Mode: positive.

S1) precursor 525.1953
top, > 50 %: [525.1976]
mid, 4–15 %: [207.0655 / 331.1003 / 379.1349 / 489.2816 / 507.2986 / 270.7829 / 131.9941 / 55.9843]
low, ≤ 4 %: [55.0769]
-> Ion formula probably C23H34NaO12+. Retention 290 s.

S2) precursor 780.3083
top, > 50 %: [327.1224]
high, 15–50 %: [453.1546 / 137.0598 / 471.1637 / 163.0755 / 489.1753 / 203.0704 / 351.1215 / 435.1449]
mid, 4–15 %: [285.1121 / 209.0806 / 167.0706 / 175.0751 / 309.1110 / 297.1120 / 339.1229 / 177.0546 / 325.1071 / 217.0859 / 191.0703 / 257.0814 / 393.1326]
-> Ion formula probably C37H50NO17+. Estimated probability 0.60. Retention 295 s.
Annotated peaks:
m/z 489.1753 C25H29O10+
m/z 471.1637 C25H27O9+
m/z 453.1546 C25H25O8+
m/z 435.1449 C25H23O7+
m/z 393.1326 C23H21O6+
m/z 351.1215 C21H19O5+
m/z 339.1229 C20H19O5+
m/z 327.1224 C19H19O5+
m/z 325.1071 C19H17O5+
m/z 309.1110 C19H17O4+
m/z 297.1120 C18H17O4+
m/z 285.1121 C17H17O4+
m/z 257.0814 C15H13O4+
m/z 217.0859 C13H13O3+
m/z 209.0806 C11H13O4+
m/z 203.0704 C12H11O3+
m/z 191.0703 C11H11O3+
m/z 177.0546 C10H9O3+
m/z 175.0751 C11H11O2+
m/z 167.0706 C9H11O3+
m/z 163.0755 C10H11O2+
m/z 137.0598 C8H9O2+

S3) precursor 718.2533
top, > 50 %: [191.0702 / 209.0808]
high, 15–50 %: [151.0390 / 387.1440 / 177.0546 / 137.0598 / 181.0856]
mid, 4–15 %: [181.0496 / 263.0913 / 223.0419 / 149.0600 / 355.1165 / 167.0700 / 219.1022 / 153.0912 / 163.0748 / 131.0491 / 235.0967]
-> Ion formula probably C29H45NNaO18+. Another ion of the same compound would help confirm this. Estimated probability 0.59. Retention 295 s.
Annotated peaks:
m/z 387.1440 C21H23O7+
m/z 263.0913 C14H15O5+
m/z 235.0967 C13H15O4+
m/z 219.1022 C13H15O3+
m/z 209.0808 C11H13O4+
m/z 191.0702 C11H11O3+
m/z 181.0856 C10H13O3+
m/z 181.0496 C9H9O4+
m/z 177.0546 C10H9O3+
m/z 167.0700 C9H11O3+
m/z 163.0748 C10H11O2+
m/z 153.0912 C9H13O2+
m/z 151.0390 C8H7O3+
m/z 149.0600 C9H9O2+
m/z 137.0598 C8H9O2+
m/z 131.0491 C9H7O+

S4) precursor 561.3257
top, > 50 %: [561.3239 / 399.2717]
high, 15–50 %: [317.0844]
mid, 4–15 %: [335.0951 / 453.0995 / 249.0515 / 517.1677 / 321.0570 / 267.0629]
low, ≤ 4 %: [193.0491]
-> C26H50NaO11+; most likely C26H50O11 as [M+Na]+. No structure assigned. This scan alone may not settle the call. Estimated probability 0.84. Retention 296 s.
Annotated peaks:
m/z 561.3239 C26H50NaO11+ (precursor)
m/z 399.2717 C20H40NaO6+
m/z 335.0951 C11H20NaO10+
m/z 317.0844 C11H18NaO9+
m/z 193.0491 C10H9O4+

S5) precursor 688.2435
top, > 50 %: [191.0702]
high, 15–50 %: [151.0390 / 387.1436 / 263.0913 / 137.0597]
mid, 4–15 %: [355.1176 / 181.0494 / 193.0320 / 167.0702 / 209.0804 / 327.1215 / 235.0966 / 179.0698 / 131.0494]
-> Ion formula probably C34H42NO12S+. Estimated probability 0.53. Retention 298 s.
Annotated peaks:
m/z 355.1176 C20H19O6+
m/z 263.0913 C14H15O5+
m/z 235.0966 C13H15O4+
m/z 209.0804 C11H13O4+
m/z 193.0320 C10H9O2S+
m/z 191.0702 C11H11O3+
m/z 181.0494 C9H9O4+
m/z 179.0698 C10H11O3+
m/z 167.0702 C9H11O3+
m/z 151.0390 C8H7O3+
m/z 137.0597 C8H9O2+
m/z 131.0494 C9H7O+

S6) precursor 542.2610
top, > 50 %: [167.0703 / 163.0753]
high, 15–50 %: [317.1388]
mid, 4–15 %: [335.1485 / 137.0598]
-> Ion formula probably C26H40NO11+. This scan alone may not settle the call. Estimated probability 0.62. Retention 300 s.
Annotated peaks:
m/z 335.1485 C18H23O6+
m/z 317.1388 C18H21O5+
m/z 167.0703 C9H11O3+
m/z 163.0753 C10H11O2+
m/z 137.0598 C8H9O2+
Structure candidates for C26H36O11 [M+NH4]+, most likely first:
CC1=CC(=O)CC(C)(C)C1CCC(C)OC1OC(COC(=O)c2cc(O)c(O)c(O)c2)C(O)C(O)C1O, p=15%
something else, p=85%

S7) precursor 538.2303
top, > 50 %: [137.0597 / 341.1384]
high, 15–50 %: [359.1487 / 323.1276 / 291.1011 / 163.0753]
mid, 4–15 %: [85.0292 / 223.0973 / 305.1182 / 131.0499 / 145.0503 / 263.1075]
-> Tentatively Matairesinoside, COc1cc(CC2COC(=O)C2Cc2ccc(OC3OC(CO)C(O)C(O)C3O)c(OC)c2)ccc1O or a related isomer (C26H32O11, [M+NH4]+). Estimated probability 0.53. Retention 301 s.
Annotated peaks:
m/z 359.1487 C20H23O6+
m/z 341.1384 C20H21O5+
m/z 291.1011 C19H15O3+
m/z 263.1075 C18H15O2+
m/z 223.0973 C12H15O4+
m/z 163.0753 C10H11O2+
m/z 145.0503 C6H9O4+
m/z 137.0597 C8H9O2+
m/z 131.0499 C9H7O+
m/z 85.0292 C4H5O2+
Structure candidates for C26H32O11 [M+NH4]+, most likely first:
Matairesinoside, COc1cc(CC2COC(=O)C2Cc2ccc(OC3OC(CO)C(O)C(O)C3O)c(OC)c2)ccc1O, p=53%
Styraxlignolide d, COc1cc(CC2C(=O)OCC2Cc2ccc(OC3OC(CO)C(O)C(O)C3O)c(OC)c2)ccc1O, p=8%
something else, p=39%

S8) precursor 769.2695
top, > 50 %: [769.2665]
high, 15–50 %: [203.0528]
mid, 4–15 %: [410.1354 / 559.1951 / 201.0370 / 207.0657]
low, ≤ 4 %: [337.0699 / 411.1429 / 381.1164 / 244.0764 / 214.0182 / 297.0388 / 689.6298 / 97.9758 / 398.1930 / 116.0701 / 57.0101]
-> C37H46NaO16+; most likely C37H46O16 as [M+Na]+. No structure assigned. Likely class: Lignan glycosides. Estimated probability 0.90. Retention 305 s.
Annotated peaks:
m/z 769.2665 C37H46NaO16+ (precursor)
m/z 559.1951 C30H32NaO9+
m/z 297.0388 C16H9O6+
m/z 207.0657 C11H11O4+
m/z 203.0528 C6H12NaO6+
m/z 201.0370 C6H10NaO6+

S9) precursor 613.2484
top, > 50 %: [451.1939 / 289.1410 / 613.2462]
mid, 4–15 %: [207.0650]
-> C27H42NaO14+; most likely C27H42O14 as [M+Na]+. No structure assigned. Estimated probability 0.78. Retention 306 s.
Annotated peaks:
m/z 613.2462 C27H42NaO14+ (precursor)
m/z 451.1939 C21H32NaO9+
m/z 289.1410 C15H22NaO4+
m/z 207.0650 C11H11O4+

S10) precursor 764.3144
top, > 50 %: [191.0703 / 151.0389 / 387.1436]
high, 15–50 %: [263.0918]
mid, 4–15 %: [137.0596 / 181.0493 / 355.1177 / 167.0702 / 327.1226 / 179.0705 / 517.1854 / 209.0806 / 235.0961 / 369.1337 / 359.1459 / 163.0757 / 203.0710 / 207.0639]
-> Tentatively COc1cc(C2OC(c3cc(OC)c(OC(CO)C(O)c4ccc(OC5OC(CO)C(O)C(O)C5O)c(OC)c4)c(OC)c3)C3COCC23)ccc1O or a related isomer (C37H46O16, [M+NH4]+). Likely class: Lignan glycosides. Estimated probability 0.52. Retention 309 s.
Annotated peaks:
m/z 387.1436 C21H23O7+
m/z 369.1337 C21H21O6+
m/z 355.1177 C20H19O6+
m/z 327.1226 C19H19O5+
m/z 263.0918 C14H15O5+
m/z 235.0961 C13H15O4+
m/z 209.0806 C11H13O4+
m/z 203.0710 C12H11O3+
m/z 191.0703 C11H11O3+
m/z 181.0493 C9H9O4+
m/z 179.0705 C10H11O3+
m/z 167.0702 C9H11O3+
m/z 163.0757 C10H11O2+
m/z 151.0389 C8H7O3+
m/z 137.0596 C8H9O2+

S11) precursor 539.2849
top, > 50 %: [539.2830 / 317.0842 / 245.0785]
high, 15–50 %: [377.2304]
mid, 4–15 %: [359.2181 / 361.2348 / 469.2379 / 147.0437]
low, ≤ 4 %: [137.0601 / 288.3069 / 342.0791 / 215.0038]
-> Ion formula probably C26H44NaO10+. This scan alone may not settle the call. Estimated probability 0.72. Retention 315 s.
Annotated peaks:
m/z 539.2830 C26H44NaO10+ (precursor)
m/z 377.2304 C20H34NaO5+
m/z 361.2348 C20H34NaO4+
m/z 359.2181 C20H32NaO4+
m/z 317.0842 C11H18NaO9+
m/z 245.0785 C12H14NaO4+
m/z 215.0038 C4H7O10+
m/z 147.0437 C9H7O2+
m/z 137.0601 C8H9O2+

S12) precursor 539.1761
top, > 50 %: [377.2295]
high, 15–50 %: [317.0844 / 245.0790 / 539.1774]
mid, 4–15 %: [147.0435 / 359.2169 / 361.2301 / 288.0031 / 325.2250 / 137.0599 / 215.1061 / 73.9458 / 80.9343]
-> C23H32NaO13+; most likely C23H32O13 as [M+Na]+. No structure assigned. Retention 317 s.

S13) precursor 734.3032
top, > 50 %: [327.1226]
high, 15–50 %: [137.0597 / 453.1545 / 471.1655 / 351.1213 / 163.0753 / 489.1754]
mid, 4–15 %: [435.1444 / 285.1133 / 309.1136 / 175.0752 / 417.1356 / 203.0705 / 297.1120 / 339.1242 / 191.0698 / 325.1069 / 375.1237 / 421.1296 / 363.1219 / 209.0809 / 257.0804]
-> Ion formula probably C36H48NO15+. This scan alone may not settle the call. Estimated probability 0.58. Retention 320 s.
Annotated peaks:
m/z 489.1754 C25H29O10+
m/z 471.1655 C25H27O9+
m/z 453.1545 C25H25O8+
m/z 435.1444 C25H23O7+
m/z 421.1296 C24H21O7+
m/z 375.1237 C23H19O5+
m/z 363.1219 C22H19O5+
m/z 351.1213 C21H19O5+
m/z 339.1242 C20H19O5+
m/z 327.1226 C19H19O5+
m/z 325.1069 C19H17O5+
m/z 309.1136 C19H17O4+
m/z 297.1120 C18H17O4+
m/z 285.1133 C17H17O4+
m/z 257.0804 C15H13O4+
m/z 209.0809 C11H13O4+
m/z 203.0705 C12H11O3+
m/z 191.0698 C11H11O3+
m/z 175.0752 C11H11O2+
m/z 163.0753 C10H11O2+
m/z 137.0597 C8H9O2+

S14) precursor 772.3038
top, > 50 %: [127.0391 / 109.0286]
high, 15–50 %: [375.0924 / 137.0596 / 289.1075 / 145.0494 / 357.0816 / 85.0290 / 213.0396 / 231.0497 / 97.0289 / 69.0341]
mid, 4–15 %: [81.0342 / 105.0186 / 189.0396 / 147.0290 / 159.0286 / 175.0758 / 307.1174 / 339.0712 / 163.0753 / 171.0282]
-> Ion formula probably C35H50NO18+. Estimated probability 0.53. Retention 325 s.
Annotated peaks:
m/z 375.0924 C15H19O11+
m/z 357.0816 C15H17O10+
m/z 339.0712 C15H15O9+
m/z 307.1174 C16H19O6+
m/z 289.1075 C16H17O5+
m/z 231.0497 C9H11O7+
m/z 213.0396 C9H9O6+
m/z 189.0396 C7H9O6+
m/z 175.0758 C11H11O2+
m/z 171.0282 C7H7O5+
m/z 163.0753 C10H11O2+
m/z 159.0286 C6H7O5+
m/z 147.0290 C5H7O5+
m/z 145.0494 C6H9O4+
m/z 137.0596 C8H9O2+
m/z 127.0391 C6H7O3+
m/z 109.0286 C6H5O2+
m/z 105.0186 C3H5O4+
m/z 97.0289 C5H5O2+
m/z 85.0290 C4H5O2+
m/z 81.0342 C5H5O+
m/z 69.0341 C4H5O+

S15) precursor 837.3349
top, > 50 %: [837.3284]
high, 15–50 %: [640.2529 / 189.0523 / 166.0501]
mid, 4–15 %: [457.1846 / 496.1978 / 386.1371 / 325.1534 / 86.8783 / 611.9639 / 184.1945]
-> Ion formula probably C42H51N4O14+. What was isolated is the M+2 isotope of that ion. Estimated probability 0.51. Retention 325 s.

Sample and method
Organism or sample type: Cinnamomum verum
Instrument: Orbitrap Fusion
Sample: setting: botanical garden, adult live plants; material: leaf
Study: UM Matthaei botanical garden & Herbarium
